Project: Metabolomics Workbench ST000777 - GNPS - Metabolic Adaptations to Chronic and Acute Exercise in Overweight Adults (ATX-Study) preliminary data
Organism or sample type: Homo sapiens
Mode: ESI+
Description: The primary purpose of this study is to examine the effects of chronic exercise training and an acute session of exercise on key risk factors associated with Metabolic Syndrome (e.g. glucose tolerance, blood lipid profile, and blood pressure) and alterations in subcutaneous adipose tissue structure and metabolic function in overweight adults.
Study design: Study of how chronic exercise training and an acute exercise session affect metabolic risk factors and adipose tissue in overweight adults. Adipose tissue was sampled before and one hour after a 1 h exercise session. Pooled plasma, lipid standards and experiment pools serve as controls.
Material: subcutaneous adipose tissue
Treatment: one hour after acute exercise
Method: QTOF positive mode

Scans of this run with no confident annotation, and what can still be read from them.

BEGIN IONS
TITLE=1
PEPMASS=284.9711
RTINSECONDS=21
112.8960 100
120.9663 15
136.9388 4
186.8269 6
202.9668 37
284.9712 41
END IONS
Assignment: Likely inorganic or metal-containing ion. Confidence 0.80.

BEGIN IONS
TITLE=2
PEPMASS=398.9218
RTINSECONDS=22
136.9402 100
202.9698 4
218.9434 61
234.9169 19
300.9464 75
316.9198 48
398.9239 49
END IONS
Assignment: Likely inorganic or metal-containing ion. Confidence 0.80.

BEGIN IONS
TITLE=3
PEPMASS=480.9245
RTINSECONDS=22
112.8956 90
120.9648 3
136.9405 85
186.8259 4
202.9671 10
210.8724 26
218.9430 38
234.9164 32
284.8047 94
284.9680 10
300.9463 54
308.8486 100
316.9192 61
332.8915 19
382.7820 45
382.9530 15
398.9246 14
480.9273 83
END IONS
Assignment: Likely inorganic or metal-containing ion. Confidence 0.80.

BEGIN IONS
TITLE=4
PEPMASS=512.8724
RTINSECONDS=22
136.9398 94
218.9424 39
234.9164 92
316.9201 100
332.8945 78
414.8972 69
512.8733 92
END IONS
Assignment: Likely inorganic or metal-containing ion. Confidence 0.80.

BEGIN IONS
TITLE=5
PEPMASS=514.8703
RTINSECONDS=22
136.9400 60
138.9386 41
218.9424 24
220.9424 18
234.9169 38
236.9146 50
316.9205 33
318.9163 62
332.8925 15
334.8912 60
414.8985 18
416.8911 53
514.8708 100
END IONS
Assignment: Likely inorganic or metal-containing ion. Confidence 0.80.

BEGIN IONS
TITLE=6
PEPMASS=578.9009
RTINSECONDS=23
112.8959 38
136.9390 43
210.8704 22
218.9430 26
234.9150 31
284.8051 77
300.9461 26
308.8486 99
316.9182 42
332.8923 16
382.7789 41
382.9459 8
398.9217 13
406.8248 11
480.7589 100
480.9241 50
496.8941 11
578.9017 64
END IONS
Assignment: Likely inorganic or metal-containing ion. Confidence 0.80.

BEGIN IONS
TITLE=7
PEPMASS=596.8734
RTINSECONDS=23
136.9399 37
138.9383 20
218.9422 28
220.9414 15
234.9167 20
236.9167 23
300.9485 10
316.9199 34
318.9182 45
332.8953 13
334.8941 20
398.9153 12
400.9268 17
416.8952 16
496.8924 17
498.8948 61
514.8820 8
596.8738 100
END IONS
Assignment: Likely inorganic or metal-containing ion. Confidence 0.80.

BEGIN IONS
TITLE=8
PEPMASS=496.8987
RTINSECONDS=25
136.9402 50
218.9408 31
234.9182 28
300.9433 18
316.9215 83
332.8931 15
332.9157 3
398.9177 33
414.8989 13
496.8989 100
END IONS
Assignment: Likely inorganic or metal-containing ion. Confidence 0.80.

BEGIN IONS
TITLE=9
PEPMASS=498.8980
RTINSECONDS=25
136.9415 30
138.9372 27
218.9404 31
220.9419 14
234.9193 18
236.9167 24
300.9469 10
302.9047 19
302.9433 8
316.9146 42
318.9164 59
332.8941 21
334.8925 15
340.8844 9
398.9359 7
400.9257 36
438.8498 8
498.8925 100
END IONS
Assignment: Likely inorganic or metal-containing ion. Confidence 0.80.

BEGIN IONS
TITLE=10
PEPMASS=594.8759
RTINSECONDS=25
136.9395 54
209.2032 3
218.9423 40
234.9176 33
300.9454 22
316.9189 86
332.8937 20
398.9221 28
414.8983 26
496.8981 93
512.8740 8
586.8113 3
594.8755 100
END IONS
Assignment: Likely inorganic or metal-containing ion. Confidence 0.80.

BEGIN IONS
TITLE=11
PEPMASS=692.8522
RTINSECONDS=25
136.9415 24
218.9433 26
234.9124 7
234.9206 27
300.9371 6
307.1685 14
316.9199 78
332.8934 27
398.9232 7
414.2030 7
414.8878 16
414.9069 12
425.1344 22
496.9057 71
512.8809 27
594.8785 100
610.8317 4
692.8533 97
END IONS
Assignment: Likely inorganic or metal-containing ion. Confidence 0.80.

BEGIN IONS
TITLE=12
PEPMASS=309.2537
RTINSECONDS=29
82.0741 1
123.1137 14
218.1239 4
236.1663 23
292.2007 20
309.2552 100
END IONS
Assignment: Tentative composition C18H33N2O2+. This scan alone may not settle the call.

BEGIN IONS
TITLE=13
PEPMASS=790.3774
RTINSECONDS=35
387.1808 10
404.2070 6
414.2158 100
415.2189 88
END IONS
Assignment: Tentative composition C44H56NO12+. This ion alone may not settle the call.

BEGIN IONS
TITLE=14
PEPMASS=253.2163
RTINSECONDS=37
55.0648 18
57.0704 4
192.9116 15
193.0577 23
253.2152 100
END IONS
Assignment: Tentative composition C16H29O2+. This ion alone may not settle the call.

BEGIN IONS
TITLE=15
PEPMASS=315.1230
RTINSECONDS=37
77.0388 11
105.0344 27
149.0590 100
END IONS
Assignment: Fragment formulas: 149.0590 C9H9O2+, 105.0344 C7H5O+, 77.0388 C6H5+. Likely Diethylene glycol dibenzoate, O=C(OCCOCCOC(=O)c1ccccc1)c1ccccc1 (C18H18O5, [M+H]+). Likely class: Benzene and substituted derivatives. Confidence 0.89.
Ranked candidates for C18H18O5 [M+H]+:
Diethylene glycol dibenzoate, O=C(OCCOCCOC(=O)c1ccccc1)c1ccccc1: 0.89
other: 0.11
